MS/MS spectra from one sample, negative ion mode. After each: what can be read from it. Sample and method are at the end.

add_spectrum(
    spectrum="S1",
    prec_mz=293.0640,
    peaks=[(78.9589, 100, "O3P-"), (110.9852, 75, "CH4O4P-")]
)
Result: Tentative composition C7H18O10P-. CE 27.5.

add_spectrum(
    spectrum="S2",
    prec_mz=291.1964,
    peaks=[(57.0345, 2, "C3H5O-"), (93.0710, 1), (97.0659, 2, "C6H9O-"), (121.1022, 23, "C9H13-"), (123.0816, 2, "C8H11O-"), (125.0970, 9, "C8H13O-"), (141.1278, 1), (147.0815, 1, "C10H11O-"), (185.1181, 17, "C10H17O3-"), (197.1184, 4, "C11H17O3- (loss of C7H10)"), (209.1177, 2, "C12H17O3- (loss of C6H10)"), (211.1340, 3, "C12H19O3- (loss of C6H8)"), (219.1745, 1), (247.2063, 1), (273.1869, 1), (291.1964, 100, "precursor")]
)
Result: Likely the lipid FA 18:4;O (C18H28O3, [M-H]-). CE 27.5.

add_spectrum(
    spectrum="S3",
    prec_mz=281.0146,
    peaks=[(60.9930, 18, "CHO3-"), (88.9879, 100, "C2HO4-")]
)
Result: Likely formula C8H10O11 ([M-H]-, ion C8H9O11-). CE 27.5.

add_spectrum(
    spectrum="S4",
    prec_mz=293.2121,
    peaks=[(57.0345, 1), (59.0138, 5, "C2H3O2-"), (71.0502, 7, "C4H7O-"), (136.0904, 1), (192.1161, 1), (193.1598, 1), (205.1237, 1), (209.1538, 1), (220.1470, 8, "C14H20O2-•"), (221.1545, 14, "C14H21O2- (loss of C4H8O)"), (223.1698, 5, "C14H23O2- (loss of C4H6O)"), (231.2108, 2), (235.1701, 44, "C15H23O2- (loss of C3H6O)"), (235.1929, 2), (236.1056, 7), (237.1866, 1), (275.2015, 45, "C18H27O2- (loss of H2O)"), (293.2122, 100, "precursor")]
)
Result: A weak lead: FA 18:3;O, C18H30O3, [M-H]-. CE 27.5.

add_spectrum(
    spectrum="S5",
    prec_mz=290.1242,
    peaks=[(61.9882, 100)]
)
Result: Tentative composition C12H20NO7-. CE 27.5.

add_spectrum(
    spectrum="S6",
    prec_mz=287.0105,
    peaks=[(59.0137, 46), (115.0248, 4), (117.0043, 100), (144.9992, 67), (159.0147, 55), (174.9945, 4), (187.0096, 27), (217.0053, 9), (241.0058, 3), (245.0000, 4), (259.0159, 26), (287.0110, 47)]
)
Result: Precursor loses CO to 259.0159. By mass alone: 59.0137 C2H3O2-. No formula scored well. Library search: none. CE 27.5.

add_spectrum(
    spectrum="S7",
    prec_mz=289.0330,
    peaks=[(78.9590, 5, "O3P-"), (85.0295, 10, "C4H5O2-"), (87.0087, 2), (93.0344, 3), (96.9601, 24), (96.9697, 9, "H2O4P-"), (127.0399, 3), (191.0560, 100, "C7H11O6- (loss of H3PO4)")]
)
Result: Likely formula C7H15O10P ([M-H]-, ion C7H14O10P-). CE 27.5.
Possible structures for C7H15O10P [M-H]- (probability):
  O=C(O)C(O)CC(O)C(O)C(O)COP(=O)(O)O (in silico): 0.07
  CC(O)(C(=O)O)C(O)C(O)C(O)COP(=O)(O)O (in silico): 0.05
  not listed: 0.88

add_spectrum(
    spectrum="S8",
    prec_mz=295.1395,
    peaks=[(59.0137, 100, "C2H3O2-"), (235.1191, 3)]
)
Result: Likely formula C10H20O6 ([M+CH3COO]-, ion C12H23O8-). CE 27.5.

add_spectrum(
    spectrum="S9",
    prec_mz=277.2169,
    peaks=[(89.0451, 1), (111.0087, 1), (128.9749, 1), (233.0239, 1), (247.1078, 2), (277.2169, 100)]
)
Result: Composition C18H29O2-; not identified further. CE 27.5.

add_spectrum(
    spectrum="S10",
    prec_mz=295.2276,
    peaks=[(57.0343, 1), (59.0138, 4, "C2H3O2-"), (61.9883, 1), (76.0764, 1), (92.1014, 2), (98.9559, 1), (179.1441, 1, "C12H19O-"), (183.1379, 6, "C11H19O2-"), (195.1387, 23, "C12H19O2-"), (253.0579, 1), (258.2274, 1), (258.8350, 1), (277.2172, 24, "C18H29O2- (loss of H2O)"), (277.2478, 1), (295.2277, 100, "precursor")]
)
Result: A weak lead: FA 18:2;O, C18H32O3, [M-H]-. CE 27.5.

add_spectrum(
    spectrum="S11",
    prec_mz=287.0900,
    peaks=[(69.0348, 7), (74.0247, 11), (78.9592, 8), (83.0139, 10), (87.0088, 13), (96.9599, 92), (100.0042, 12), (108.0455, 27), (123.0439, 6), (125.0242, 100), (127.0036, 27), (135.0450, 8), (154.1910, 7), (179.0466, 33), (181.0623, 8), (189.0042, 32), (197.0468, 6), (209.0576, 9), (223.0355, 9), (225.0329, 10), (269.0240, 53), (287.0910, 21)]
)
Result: By mass alone: 127.0036 C5H3O4-, 125.0242 C6H5O3-, 108.0455 C6H6NO-, 100.0042 C3H2NO3-, 87.0088 C3H3O3-, 83.0139 C4H3O2-, 74.0247 C2H4NO2-, 69.0348 C4H5O-. No formula scored well. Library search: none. CE 27.5.

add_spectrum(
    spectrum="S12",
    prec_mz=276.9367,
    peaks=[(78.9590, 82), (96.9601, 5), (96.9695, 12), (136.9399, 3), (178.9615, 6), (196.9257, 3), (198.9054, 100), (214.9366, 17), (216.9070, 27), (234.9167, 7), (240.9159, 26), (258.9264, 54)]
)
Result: Likely inorganic or metal-containing ion. CE 27.5.

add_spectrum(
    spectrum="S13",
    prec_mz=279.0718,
    peaks=[(59.0137, 5, "C2H3O2-"), (60.9931, 2), (67.0188, 5, "C4H3O-"), (71.0139, 3), (78.9589, 20), (85.0294, 9, "C4H5O2-"), (87.0087, 17, "C3H3O3-"), (93.0344, 36, "C6H5O-"), (96.9600, 100), (96.9695, 37), (111.0452, 8, "C6H7O2-"), (112.9878, 4), (129.0191, 2), (173.0453, 21, "C7H9O5-"), (191.0561, 98, "C7H11O6- (loss of C3H4O3)"), (233.0665, 12, "C9H13O7- (loss of CH2O2)"), (279.0727, 8, "precursor")]
)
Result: Composition C10H15O9-; not identified further. CE 27.5.

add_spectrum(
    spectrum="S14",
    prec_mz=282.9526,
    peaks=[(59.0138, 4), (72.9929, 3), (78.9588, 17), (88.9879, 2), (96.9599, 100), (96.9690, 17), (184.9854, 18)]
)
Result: Likely inorganic or metal-containing ion. CE 27.5.

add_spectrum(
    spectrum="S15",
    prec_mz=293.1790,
    peaks=[(79.9574, 2), (96.9599, 100, "HO4S-"), (220.1464, 3), (221.1546, 7, "C14H21O2- (loss of H8O2S)"), (236.1051, 2), (293.1794, 63, "precursor")]
)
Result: [M-H]- of C14H30O4S; a weak lead is Myristyl sulfate, CCCCCCCCCCCCCCOS(=O)(=O)O or something close to it. CE 27.5.
Possible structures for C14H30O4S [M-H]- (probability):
  Myristyl sulfate, CCCCCCCCCCCCCCOS(=O)(=O)O: 0.51
  sodium-tetradecyl-sulfate, CCCCC(CC)CCC(CC(C)C)OS(=O)(=O)O: 0.11
  not listed: 0.38

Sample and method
Study organism: Nerium oleander
Instrument: Q Exactive
Study: Reference metabolome of Nerium oleander, several tissues, redundant spectra removed
